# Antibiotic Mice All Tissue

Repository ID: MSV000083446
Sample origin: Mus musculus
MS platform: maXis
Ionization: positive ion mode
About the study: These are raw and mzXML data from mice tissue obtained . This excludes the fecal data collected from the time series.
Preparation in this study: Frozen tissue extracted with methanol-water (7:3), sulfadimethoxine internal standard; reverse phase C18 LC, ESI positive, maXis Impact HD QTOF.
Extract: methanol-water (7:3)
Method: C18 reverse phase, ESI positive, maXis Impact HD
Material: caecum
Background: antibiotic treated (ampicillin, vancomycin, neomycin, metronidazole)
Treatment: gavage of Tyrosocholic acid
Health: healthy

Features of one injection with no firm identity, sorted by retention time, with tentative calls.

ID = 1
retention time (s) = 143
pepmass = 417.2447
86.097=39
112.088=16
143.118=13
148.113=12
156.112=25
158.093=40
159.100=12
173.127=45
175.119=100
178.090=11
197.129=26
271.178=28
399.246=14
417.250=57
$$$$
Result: By mass alone: 86.097 C5H12N+.

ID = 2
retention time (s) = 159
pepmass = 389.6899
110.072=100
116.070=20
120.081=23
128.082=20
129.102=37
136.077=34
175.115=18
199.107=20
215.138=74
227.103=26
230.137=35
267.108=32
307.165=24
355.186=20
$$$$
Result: By mass alone: 116.070 C5H10NO2+.

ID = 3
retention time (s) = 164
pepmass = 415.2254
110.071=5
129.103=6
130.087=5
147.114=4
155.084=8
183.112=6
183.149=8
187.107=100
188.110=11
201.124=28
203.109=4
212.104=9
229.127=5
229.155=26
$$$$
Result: By mass alone: 129.103 C6H13N2O+. Ranked ion formulas (unconfirmed): C20H35N2O5S+ 0.13.

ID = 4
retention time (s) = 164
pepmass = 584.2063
147.058=65 (C5H11N2OS+)
149.076=20
177.034=27
181.046=16 (C5H13N2OS2+)
199.071=12 (C8H11N2O4+)
222.073=12 (C7H16N3OS2+)
231.042=49
254.068=18
325.099=100
326.098=21
379.107=18
437.147=11
454.141=17
566.188=12
$$$$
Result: Ion formula probably C21H38N5O10S2+.

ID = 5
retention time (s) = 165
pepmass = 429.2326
110.075=7
120.083=9
155.079=7
167.078=7
169.098=8
169.134=9
185.087=14
187.106=15 (C8H15N2O3+)
202.086=8 (C12H12NO2+)
215.138=100 (C10H19N2O3+)
216.139=10
225.119=6 (C6H17N4O5+)
264.123=7 (C14H18NO4+)
343.168=6
$$$$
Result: Ion formula probably C19H33N4O7+. This scan alone may not settle the call.

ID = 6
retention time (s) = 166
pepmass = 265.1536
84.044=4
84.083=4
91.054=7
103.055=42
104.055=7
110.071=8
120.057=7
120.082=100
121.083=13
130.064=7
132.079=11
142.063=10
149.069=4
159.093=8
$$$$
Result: Tentatively Phenylalanylvaline, CC(C)C(NC(=O)C(N)Cc1ccccc1)C(=O)O or a related isomer (C14H20N2O3, [M+H]+).

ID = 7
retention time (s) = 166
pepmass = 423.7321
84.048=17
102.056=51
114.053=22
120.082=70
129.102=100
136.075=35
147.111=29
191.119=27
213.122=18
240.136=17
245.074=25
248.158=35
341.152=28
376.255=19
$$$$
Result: By mass alone: 147.111 C6H15N2O2+.

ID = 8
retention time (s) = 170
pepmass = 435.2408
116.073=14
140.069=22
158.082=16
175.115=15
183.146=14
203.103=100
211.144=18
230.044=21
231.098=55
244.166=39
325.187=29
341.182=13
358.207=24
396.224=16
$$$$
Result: No confident match or formula.
